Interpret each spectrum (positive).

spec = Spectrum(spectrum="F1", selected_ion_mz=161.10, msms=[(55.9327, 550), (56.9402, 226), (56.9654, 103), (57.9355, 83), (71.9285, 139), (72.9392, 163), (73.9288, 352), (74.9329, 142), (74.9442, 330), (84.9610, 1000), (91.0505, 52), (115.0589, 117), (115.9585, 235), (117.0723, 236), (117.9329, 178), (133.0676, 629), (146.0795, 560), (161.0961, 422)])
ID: Reads as inorganic or metal-containing ion. Confidence 0.80. Retention 612 s.

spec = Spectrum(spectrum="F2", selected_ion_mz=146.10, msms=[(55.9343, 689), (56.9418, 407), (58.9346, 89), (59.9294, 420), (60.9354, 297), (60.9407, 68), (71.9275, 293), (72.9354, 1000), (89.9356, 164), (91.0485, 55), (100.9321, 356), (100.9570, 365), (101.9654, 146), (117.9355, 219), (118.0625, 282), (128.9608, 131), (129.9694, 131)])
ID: Reads as inorganic or metal-containing ion. Confidence 0.80. Retention 614 s.

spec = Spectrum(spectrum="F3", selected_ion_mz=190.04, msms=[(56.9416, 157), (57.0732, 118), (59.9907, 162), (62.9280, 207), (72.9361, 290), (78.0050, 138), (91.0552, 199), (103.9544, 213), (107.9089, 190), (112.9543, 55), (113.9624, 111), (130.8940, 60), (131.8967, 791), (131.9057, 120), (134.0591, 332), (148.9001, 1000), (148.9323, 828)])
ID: Reads as inorganic or metal-containing ion. Confidence 0.80. Retention 616 s.

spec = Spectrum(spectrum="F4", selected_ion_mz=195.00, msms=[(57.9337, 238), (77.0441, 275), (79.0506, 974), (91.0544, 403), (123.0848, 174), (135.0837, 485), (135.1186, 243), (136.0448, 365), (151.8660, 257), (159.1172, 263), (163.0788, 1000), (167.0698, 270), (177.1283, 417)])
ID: No confident formula. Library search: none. Retention 620 s.

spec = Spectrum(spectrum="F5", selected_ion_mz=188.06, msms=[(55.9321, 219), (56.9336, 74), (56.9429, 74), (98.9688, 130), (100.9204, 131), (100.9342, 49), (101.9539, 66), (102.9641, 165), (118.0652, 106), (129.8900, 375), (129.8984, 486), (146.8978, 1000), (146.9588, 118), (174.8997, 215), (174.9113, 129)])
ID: Reads as inorganic or metal-containing ion. Confidence 0.80. Retention 621 s.

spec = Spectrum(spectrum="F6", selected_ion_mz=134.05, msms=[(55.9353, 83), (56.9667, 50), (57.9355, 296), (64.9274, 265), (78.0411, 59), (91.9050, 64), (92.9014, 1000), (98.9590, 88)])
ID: Reads as inorganic or metal-containing ion. Confidence 0.80. Retention 621 s.

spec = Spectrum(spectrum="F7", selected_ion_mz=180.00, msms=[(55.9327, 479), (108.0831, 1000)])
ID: Reads as inorganic or metal-containing ion. A better scan would help confirm this. Confidence 0.78. Retention 622 s.

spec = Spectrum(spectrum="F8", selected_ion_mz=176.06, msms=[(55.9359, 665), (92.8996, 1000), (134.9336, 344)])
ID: Reads as inorganic or metal-containing ion. A better scan would help confirm this. Confidence 0.78. Retention 623 s.

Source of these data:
Organism or sample type: Mus musculus
Acquired on: ABI Sciex 5600 TripleTOF
Study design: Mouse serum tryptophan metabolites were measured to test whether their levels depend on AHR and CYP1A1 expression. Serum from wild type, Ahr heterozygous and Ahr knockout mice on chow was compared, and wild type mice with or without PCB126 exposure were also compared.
Material: serum
Genotype: wild type
Treatment: PCB126
This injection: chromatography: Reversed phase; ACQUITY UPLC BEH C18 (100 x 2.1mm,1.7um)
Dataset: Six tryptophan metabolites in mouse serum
